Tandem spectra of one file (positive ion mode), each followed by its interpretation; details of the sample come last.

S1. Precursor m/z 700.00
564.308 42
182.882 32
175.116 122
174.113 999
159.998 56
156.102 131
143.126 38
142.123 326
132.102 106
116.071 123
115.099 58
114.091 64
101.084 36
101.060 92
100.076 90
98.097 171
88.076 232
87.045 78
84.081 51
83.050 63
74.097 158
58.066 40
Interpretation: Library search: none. Formula: undetermined. Small ions: 174.113 C8H16NO3+, 156.102 C8H14NO2+, 142.123 C8H16NO+, 132.102 C6H14NO2+, 116.071 C5H10NO2+, 114.091 C6H12NO+, 101.060 C5H9O2+, 100.076 C5H10NO+, 98.097 C6H12N+, 88.076 C4H10NO+, 87.045 C4H7O2+, 84.081 C5H10N+, 83.050 C5H7O+, 74.097 C4H12N+. Eluted at 205 s.

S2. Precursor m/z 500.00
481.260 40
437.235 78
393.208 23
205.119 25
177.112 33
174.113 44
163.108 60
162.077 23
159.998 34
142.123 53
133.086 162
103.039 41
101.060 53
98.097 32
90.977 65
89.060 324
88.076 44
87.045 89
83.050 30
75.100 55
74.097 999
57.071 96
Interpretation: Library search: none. Formula: undetermined. Small ions: 163.108 C6H15N2O3+, 142.123 C8H16NO+, 133.086 C6H13O3+, 101.060 C5H9O2+, 89.060 C4H9O2+, 87.045 C4H7O2+, 74.097 C4H12N+. Possible markers: 133.086 (polyethylene glycol unit), 89.060 (polyethylene glycol unit). Eluted at 205 s.

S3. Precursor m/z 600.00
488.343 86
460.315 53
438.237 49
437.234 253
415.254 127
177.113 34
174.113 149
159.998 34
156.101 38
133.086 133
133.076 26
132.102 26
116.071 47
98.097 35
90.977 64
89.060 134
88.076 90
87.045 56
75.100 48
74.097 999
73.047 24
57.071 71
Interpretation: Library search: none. Formula: undetermined. Small ions: 174.113 C8H16NO3+, 133.086 C6H13O3+, 89.060 C4H9O2+, 88.076 C4H10NO+, 87.045 C4H7O2+, 74.097 C4H12N+, 57.071 C4H9+. Eluted at 205 s.

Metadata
Instrument: Q Exactive HF
Study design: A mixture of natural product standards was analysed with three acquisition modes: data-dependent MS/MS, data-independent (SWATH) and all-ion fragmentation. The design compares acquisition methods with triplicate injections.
Preparation in this study: Natural product mixture at 5 ug/mL; Q Exactive HF; acquisition modes DDA, DIA (SWATH-like) and AIF.
Sample metadata: dose: 5 ug/mL; method: data-independent acquisition (DIA/SWATH), Q Exactive HF; run type: standard; material: mixture of natural product standards
Data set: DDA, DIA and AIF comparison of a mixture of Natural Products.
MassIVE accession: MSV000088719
